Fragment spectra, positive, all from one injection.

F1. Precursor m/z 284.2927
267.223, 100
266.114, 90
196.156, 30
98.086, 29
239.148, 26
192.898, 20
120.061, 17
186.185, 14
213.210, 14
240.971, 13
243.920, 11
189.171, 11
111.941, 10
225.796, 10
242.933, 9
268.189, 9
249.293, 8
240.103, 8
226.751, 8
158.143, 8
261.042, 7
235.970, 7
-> Tentative composition C18H38NO+. Some main peaks are unassigned, so the spectrum may be mixed. Observed at 5 s.

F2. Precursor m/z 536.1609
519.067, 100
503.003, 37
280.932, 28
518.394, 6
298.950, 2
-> Likely siloxane background ion. A better scan would help confirm this. Estimated probability 0.93. Observed at 7 s.

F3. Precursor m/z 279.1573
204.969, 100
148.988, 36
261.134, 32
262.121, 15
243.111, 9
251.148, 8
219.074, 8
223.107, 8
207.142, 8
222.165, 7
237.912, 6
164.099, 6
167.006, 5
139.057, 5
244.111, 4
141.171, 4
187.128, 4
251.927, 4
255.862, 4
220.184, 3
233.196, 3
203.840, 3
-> Tentative composition C16H23O4+. A better scan would help confirm this. Some main peaks are unassigned, so the spectrum may be mixed. Observed at 20 s.

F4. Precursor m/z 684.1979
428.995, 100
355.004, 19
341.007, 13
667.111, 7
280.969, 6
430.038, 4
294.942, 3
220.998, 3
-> Likely siloxane background ion. A better scan would help confirm this. Estimated probability 0.93. Observed at 25 s.

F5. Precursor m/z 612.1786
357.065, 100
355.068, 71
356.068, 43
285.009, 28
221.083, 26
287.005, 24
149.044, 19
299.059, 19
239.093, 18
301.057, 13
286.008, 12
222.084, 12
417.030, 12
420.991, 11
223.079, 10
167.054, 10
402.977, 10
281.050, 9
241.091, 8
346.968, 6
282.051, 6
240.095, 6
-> Likely siloxane background ion. A better scan would help confirm this. Estimated probability 0.93. Observed at 27 s.

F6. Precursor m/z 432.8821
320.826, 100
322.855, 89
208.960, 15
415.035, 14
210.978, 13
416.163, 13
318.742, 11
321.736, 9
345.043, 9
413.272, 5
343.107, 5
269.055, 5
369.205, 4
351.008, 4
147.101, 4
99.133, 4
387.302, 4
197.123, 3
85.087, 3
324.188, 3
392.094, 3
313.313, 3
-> Likely inorganic or metal-containing ion. A better scan would help confirm this. Estimated probability 0.75. Observed at 34 s.

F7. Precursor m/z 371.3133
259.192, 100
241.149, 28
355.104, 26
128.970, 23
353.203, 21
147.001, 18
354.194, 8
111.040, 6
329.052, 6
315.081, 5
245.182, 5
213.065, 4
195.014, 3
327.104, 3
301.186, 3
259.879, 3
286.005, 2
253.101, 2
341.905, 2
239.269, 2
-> The ion is C22H43O4+. A better scan would help confirm this. Some main peaks are unassigned, so the spectrum may be mixed. Observed at 37 s.

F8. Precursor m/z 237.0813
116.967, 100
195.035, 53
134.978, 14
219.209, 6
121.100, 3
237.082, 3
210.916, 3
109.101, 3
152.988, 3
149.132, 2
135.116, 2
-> Probably not a sample metabolite as such: calcium adduct ion, CaC8H21O3S+. Estimated probability 0.93. Observed at 50 s.

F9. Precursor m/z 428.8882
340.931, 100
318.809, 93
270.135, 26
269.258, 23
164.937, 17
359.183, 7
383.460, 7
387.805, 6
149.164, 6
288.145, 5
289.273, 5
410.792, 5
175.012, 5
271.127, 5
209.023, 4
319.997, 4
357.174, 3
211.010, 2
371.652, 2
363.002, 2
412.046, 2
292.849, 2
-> The ion is C9H16Cl6O4P+. A better scan would help confirm this. Some main peaks are unassigned, so the spectrum may be mixed. Observed at 60 s.

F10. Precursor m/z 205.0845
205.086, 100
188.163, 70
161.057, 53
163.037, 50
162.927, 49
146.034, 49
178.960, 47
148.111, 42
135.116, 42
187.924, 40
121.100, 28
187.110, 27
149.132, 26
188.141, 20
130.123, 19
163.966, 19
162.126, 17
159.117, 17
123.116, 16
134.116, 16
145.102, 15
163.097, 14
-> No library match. Formula: undetermined. Small ions: 130.123 C7H16NO+, 121.100 C9H13+. Observed at 60 s.

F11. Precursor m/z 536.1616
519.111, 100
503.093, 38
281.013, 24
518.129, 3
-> Likely siloxane background ion. A better scan would help confirm this. Estimated probability 0.93. Observed at 65 s.

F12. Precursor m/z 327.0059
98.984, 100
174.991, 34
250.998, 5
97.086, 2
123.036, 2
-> Tentative composition C9H19Cl3O4P+. Observed at 69 s.

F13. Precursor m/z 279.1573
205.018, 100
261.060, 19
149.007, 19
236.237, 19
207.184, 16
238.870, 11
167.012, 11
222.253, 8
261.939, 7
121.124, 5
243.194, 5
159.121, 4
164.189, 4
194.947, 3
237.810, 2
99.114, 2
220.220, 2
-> Tentative composition C16H23O4+. A better scan would help confirm this. Some main peaks are unassigned, so the spectrum may be mixed. Observed at 82 s.

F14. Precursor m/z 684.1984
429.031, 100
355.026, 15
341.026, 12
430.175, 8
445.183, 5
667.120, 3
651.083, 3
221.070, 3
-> Likely siloxane background ion. A better scan would help confirm this. Estimated probability 0.93. Observed at 83 s.

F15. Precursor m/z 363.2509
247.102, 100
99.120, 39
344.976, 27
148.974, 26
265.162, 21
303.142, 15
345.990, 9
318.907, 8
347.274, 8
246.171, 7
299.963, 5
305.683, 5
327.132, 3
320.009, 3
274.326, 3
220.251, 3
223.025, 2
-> Tentative composition C22H35O4+. A better scan would help confirm this. Some main peaks are unassigned, so the spectrum may be mixed. Observed at 87 s.

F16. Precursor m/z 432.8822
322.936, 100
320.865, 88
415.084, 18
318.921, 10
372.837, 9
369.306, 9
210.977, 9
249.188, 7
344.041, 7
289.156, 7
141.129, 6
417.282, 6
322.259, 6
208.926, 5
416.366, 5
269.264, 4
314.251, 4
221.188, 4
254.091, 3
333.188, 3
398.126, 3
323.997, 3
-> Likely inorganic or metal-containing ion. A better scan would help confirm this. Estimated probability 0.78. Observed at 97 s.

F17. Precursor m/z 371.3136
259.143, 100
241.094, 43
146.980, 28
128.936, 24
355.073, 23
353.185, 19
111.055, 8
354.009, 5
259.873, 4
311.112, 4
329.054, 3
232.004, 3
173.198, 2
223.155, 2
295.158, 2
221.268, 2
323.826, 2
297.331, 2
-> The ion is C22H43O4+. A better scan would help confirm this. Some main peaks are unassigned, so the spectrum may be mixed. Observed at 101 s.

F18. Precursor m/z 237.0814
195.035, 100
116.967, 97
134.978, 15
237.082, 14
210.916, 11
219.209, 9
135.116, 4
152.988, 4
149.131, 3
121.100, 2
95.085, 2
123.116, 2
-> Probably not a sample metabolite as such: calcium adduct ion, CaC8H21O3S+. Estimated probability 0.93. Observed at 110 s.

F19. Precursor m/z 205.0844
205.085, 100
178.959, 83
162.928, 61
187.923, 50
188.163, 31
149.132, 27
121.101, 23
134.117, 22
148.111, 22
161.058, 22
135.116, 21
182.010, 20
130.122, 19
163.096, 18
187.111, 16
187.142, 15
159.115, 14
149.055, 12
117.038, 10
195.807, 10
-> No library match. Formula: undetermined. Small ions: 130.122 C7H16NO+, 121.101 C9H13+. Observed at 116 s.

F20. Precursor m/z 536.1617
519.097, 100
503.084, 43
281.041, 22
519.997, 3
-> Likely siloxane background ion. A better scan would help confirm this. Estimated probability 0.93. Observed at 127 s.

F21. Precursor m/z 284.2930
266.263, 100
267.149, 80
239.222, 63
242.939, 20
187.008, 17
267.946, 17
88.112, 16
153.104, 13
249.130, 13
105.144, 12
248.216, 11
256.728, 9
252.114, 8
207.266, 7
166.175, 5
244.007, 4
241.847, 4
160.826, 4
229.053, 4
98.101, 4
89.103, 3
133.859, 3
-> Tentative composition C18H38NO+. Some main peaks are unassigned, so the spectrum may be mixed. Observed at 129 s.

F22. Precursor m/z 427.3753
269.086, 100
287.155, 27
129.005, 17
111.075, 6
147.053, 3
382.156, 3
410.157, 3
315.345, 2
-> The ion is C26H51O4+. A better scan would help confirm this. Some main peaks are unassigned, so the spectrum may be mixed. Observed at 148 s.

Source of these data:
Species: Mus musculus
Strain: C57BL/6J
Method: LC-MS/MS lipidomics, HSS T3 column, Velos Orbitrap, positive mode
Material: lung
Project: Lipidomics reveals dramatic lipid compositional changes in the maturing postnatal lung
Tags: lipidomics, metabolomics, lung, development, proteomics
